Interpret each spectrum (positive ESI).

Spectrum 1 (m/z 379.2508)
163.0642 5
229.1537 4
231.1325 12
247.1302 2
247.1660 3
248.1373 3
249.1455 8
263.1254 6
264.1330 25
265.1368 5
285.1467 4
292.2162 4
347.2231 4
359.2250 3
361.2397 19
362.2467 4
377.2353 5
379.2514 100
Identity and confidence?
Mass differences fit H2O to 361.2397, CH4O to 347.2231. No formula scored well. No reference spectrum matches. It comes off at 3.6 min.

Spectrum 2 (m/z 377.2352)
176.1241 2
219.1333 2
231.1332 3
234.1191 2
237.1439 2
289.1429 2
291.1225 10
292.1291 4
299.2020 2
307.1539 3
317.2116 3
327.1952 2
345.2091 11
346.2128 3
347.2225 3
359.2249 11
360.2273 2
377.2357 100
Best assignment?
Mass differences fit H2O to 359.2249, CH2O to 347.2225, CH4O to 345.2091. Formula candidates: C23H29N4O+, score 0.28. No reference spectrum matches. It comes off at 3.7 min.

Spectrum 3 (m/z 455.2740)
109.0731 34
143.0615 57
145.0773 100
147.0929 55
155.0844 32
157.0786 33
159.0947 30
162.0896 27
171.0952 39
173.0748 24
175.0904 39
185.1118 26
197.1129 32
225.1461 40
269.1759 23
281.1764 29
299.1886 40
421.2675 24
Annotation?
No formula scored well. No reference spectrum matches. It comes off at 3.8 min.

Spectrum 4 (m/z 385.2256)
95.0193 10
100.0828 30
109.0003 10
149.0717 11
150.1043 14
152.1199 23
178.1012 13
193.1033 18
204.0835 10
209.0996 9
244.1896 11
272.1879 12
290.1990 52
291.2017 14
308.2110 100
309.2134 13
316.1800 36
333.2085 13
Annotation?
No formula scored well. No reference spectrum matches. It comes off at 3.9 min.

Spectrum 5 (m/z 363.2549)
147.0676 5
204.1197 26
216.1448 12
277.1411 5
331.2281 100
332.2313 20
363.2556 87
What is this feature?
Mass differences fit CH4O to 331.2281. Formula candidates: C22H35O4+, score 0.20. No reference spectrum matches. It comes off at 3.9 min.

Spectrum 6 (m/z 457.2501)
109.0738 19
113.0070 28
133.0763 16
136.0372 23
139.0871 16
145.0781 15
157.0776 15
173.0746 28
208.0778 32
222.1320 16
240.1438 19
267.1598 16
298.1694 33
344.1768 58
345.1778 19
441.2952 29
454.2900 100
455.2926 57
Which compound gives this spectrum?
Fragments with one fitting formula: 139.0871 C7H11N2O+, 133.0763 C8H9N2+. No formula scored well. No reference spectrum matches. It comes off at 3.9 min.

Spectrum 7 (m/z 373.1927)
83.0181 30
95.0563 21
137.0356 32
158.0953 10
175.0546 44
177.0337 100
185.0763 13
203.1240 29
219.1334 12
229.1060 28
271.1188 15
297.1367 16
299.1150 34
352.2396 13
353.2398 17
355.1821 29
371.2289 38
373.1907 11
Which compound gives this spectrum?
Mass differences fit H2O to 355.1821. No formula scored well. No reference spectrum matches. It comes off at 4.0 min.

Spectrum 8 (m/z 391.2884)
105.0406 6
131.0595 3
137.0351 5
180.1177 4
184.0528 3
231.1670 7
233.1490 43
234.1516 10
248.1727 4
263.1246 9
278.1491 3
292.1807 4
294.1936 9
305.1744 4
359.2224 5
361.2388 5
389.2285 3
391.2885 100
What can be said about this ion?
Fragments with one fitting formula: 131.0595 C8H7N2+. No formula scored well. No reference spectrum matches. It comes off at 4.1 min.

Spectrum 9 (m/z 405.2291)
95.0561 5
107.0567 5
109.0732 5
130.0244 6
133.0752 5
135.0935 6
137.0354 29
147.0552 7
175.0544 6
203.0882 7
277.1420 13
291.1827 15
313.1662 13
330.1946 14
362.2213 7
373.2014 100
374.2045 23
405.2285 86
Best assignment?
Mass differences fit CH4O to 373.2014, C2H5NO2 to 330.1946. Fragments with one fitting formula: 133.0752 C8H9N2+. No formula scored well. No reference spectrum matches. It comes off at 4.3 min.

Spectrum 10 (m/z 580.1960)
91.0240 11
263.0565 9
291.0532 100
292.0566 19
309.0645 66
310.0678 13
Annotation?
Formula candidates: C32H31NNaO8+, score 0.09. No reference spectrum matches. It comes off at 4.5 min.

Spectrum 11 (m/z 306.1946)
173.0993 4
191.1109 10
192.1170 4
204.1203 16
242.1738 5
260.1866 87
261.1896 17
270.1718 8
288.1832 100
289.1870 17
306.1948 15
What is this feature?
Mass differences fit H2O to 288.1832. No formula scored well. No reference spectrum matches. It comes off at 5.0 min.

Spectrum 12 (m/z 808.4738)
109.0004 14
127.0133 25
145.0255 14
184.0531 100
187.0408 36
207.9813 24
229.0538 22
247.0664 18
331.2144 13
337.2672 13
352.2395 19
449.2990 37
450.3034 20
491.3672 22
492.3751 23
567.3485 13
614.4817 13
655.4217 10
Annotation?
No formula scored well. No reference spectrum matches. It comes off at 5.8 min.

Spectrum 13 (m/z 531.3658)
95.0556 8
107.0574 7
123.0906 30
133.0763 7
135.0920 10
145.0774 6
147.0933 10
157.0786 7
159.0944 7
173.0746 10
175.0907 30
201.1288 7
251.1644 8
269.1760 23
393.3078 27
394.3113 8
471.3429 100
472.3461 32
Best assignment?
Mass differences fit C2H4O2 to 471.3429. Fragments with one fitting formula: 135.0920 C8H11N2+, 133.0763 C8H9N2+. No formula scored well. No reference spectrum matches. It comes off at 5.8 min.

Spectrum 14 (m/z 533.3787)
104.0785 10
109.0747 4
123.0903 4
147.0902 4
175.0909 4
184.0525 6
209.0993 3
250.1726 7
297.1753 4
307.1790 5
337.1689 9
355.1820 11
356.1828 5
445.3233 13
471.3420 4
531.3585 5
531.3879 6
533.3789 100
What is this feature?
No formula scored well. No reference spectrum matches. It comes off at 5.9 min.

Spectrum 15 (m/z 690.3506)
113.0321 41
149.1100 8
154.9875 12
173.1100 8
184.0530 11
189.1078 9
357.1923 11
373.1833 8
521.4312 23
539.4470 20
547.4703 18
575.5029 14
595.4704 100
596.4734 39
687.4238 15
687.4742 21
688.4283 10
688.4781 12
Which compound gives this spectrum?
No formula scored well. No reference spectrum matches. It comes off at 5.9 min.

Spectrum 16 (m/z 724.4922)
120.9393 36
163.9865 100
277.2013 16 C14H29O5+
561.4872 57
562.4912 24
583.4672 73 C36H64NaO4+
584.4728 24
585.4794 7
587.5016 18 C36H68NaO4+
588.5070 8
627.4631 10
681.4462 40 C36H67NaO8P+ (C2H5N lost)
682.4502 16
685.4604 14
686.4670 9
721.5002 13
722.4899 8
724.4897 60 C38H72NNaO8P+ precursor
What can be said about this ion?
Ion formula probably C38H72NNaO8P+. It comes off at 6.1 min.

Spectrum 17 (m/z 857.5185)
184.0525 11 C12H8O2+•
197.0625 6
272.2442 4
276.2553 16
283.0060 100
284.0072 8
368.3076 5
530.4941 8
548.4993 6
575.5016 15
576.5057 13
577.5103 7
597.4825 6
710.5570 7
857.5204 24 C43H79NaO13P+ precursor
Which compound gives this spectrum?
Tentatively the lipid PI 34:2 (C43H79O13P, [M+Na]+). Estimated probability 0.58. It comes off at 7.1 min.

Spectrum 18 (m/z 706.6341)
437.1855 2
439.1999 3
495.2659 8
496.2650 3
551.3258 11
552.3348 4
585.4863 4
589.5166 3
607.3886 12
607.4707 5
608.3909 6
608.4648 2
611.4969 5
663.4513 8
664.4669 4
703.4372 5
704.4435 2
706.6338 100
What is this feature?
Ion formula probably C42H85NNaO5+. This ion alone may not settle the call. It comes off at 9.0 min.

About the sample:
Sample origin: Agaricus thiersii
Instrument: impact HD
Sample: extract: methanol; material: mushroom fruiting body tissue; setting: wild collected, mushroom festival, rural
Study: Mount Pisgah Mushrooms 2019 Samples
